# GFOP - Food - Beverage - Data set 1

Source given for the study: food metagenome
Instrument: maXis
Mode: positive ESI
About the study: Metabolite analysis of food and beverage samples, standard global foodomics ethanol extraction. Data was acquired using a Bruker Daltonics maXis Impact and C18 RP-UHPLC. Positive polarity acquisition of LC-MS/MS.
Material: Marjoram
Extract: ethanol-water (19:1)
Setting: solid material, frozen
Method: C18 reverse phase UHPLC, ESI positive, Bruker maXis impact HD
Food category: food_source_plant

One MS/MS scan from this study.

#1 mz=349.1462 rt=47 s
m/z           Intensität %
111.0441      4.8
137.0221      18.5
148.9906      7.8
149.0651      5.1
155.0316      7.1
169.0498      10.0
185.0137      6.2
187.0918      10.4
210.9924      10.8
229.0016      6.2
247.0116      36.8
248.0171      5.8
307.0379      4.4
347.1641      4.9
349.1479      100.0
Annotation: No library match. Formula: undetermined. Low-mass fragments fit 169.0498 C8H9O4+, 111.0441 C6H7O2+.
